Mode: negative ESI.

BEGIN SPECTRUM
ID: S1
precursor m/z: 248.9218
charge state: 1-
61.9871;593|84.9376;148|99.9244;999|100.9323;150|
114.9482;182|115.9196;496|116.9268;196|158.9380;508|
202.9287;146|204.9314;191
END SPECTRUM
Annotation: Likely inorganic or metal-containing ion. (p = 0.80). Observed at 14.2 min. Collision energy 30.

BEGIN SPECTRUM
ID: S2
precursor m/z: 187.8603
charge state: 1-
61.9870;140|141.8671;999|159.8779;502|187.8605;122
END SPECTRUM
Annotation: Likely inorganic or metal-containing ion. (p = 0.80). Observed at 14.2 min. Collision energy 30.

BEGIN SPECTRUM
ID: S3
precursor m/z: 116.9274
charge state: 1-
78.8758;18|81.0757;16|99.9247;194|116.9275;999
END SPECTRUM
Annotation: Likely inorganic or metal-containing ion. This scan alone may not settle the call. (p = 0.78). Observed at 14.2 min. Collision energy 30.

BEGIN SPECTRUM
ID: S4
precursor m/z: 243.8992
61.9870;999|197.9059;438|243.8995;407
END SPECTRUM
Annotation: Likely inorganic or metal-containing ion. (p = 0.80). Observed at 14.2 min. Collision energy 30.

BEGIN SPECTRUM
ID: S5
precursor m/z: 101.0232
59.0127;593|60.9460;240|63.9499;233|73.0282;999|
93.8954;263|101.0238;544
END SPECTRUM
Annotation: The ion is C4H5O3-. This scan alone may not settle the call. (p = 0.97) The spectrum may be mixed. Observed at 14.1 min. Collision energy 30.
Peak assignments: 59.0127: C2H3O2- loss of C2H2O | 73.0282: C3H5O2- loss of CO | 101.0238: C4H5O3- precursor

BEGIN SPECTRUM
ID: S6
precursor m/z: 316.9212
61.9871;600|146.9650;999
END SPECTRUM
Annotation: Likely inorganic or metal-containing ion. (p = 0.65). Observed at 14.2 min. Collision energy 30.

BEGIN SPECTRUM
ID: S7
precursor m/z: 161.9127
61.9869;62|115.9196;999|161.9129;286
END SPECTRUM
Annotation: Likely inorganic or metal-containing ion. This scan alone may not settle the call. (p = 0.78). Observed at 14.1 min. Collision energy 30.

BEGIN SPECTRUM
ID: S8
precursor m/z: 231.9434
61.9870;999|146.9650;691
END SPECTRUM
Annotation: Likely inorganic or metal-containing ion. (p = 0.80). Observed at 14.2 min. Collision energy 30.

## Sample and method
Species: Arabidopsis thaliana
Instrument: Thermo Q Exactive HF hybrid Orbitrap
Sample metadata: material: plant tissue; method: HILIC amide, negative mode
Title: Arabidopsis Nit1 knockout metabolomics
